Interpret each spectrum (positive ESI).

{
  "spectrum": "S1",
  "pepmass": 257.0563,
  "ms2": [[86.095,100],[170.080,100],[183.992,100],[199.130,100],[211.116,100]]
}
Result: The ion is C8H14N2NaO4S+. This ion alone may not settle the call. RT 4.3 min.

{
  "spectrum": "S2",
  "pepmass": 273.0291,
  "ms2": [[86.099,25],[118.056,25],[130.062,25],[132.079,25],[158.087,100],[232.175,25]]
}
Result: Ion C8H14KN2O4S+, likely [M+K]+ of C8H14N2O4S; structure open. This ion alone may not settle the call. RT 4.3 min.

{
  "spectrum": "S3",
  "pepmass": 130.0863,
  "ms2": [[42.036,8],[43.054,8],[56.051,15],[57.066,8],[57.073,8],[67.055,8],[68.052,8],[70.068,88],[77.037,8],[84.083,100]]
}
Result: The ion is C6H12NO2+. This scan alone may not settle the call. RT 4.3 min.

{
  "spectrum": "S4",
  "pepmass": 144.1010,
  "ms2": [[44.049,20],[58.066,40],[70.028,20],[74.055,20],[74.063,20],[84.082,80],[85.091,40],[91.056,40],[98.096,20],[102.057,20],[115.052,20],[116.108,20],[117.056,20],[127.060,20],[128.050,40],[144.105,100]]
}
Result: Fragments with one fitting formula: 98.096 C6H12N+, 84.082 C5H10N+, 70.028 C3H4NO+, 44.049 C2H6N+. Often a marker: 84.082 (lysine or pipecolate immonium); isomers are possible. The spectrum may be mixed. RT 4.3 min.

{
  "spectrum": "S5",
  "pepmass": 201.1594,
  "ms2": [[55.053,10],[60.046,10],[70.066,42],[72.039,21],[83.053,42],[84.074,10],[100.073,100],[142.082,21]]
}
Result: Ion formula probably C10H21N2O2+. This spectrum alone may not be enough to confirm it. Much of the strong signal is not assigned to this ion. RT 4.3 min.

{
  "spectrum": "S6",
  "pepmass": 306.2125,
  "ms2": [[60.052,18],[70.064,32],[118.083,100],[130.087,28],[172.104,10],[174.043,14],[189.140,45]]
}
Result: Fragments with one fitting formula: 130.087 C6H12NO2+, 70.064 C4H8N+. Often a marker: 70.064 (proline immonium); isomers are possible. The spectrum may be mixed. RT 4.3 min.

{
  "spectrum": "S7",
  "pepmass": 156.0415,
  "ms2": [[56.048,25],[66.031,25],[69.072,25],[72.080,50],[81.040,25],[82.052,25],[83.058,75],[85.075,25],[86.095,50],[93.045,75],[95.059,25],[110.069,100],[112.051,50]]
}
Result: The ion is C5H6N3O3+. This scan alone may not settle the call. Much of the strong signal is not assigned to this ion. RT 4.3 min.

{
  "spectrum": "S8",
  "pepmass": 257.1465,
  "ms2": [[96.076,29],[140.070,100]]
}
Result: Ion formula probably C10H22N2NaO4+. RT 4.3 min.
Annotated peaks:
140.070 = C7H10NO2+

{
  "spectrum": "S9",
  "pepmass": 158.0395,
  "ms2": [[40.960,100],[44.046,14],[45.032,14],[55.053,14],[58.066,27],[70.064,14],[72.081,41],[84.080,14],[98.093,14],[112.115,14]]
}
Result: Fragments with one fitting formula: 70.064 C4H8N+, 58.066 C3H8N+, 45.032 C2H5O+. The spectrum may be mixed. RT 4.4 min.

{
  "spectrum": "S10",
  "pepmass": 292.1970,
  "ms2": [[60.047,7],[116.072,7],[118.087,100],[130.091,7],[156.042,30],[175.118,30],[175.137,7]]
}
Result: Fragments with one fitting formula: 118.087 C5H12NO2+. The spectrum may be mixed. RT 4.4 min.

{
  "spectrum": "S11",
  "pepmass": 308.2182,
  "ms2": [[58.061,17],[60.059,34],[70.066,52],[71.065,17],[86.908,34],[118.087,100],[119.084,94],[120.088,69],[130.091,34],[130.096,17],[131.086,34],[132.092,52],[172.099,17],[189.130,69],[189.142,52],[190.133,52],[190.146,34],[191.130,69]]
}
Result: Fragments with one fitting formula: 118.087 C5H12NO2+, 70.066 C4H8N+. Often a marker: 70.066 (proline immonium); isomers are possible. RT 4.4 min.

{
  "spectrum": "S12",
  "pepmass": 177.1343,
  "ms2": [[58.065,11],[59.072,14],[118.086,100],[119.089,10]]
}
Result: Ion formula probably C6H17N4O2+. RT 4.4 min.
Annotated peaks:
58.065 = C3H8N+
118.086 = C5H12NO2+

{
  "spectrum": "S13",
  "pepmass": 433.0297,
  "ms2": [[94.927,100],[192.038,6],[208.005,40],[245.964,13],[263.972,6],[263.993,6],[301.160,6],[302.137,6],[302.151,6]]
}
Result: Likely inorganic or metal-containing ion. RT 4.4 min.

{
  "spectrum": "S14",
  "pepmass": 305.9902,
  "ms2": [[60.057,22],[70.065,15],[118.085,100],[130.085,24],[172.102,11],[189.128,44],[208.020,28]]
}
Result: Ion formula probably C7H11NNaO7P2+. This scan alone may not settle the call. Much of the strong signal is not assigned to this ion. RT 4.4 min.

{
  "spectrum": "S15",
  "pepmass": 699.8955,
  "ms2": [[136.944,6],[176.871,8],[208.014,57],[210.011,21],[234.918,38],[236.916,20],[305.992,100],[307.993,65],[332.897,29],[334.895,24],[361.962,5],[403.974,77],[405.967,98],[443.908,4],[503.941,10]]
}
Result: Likely inorganic or metal-containing ion. RT 4.4 min.

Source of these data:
Source: Homo sapiens
MS platform: ABI Sciex 6600 TripleTOF
Material: Cultured cells
Genotype: wild type
Strain: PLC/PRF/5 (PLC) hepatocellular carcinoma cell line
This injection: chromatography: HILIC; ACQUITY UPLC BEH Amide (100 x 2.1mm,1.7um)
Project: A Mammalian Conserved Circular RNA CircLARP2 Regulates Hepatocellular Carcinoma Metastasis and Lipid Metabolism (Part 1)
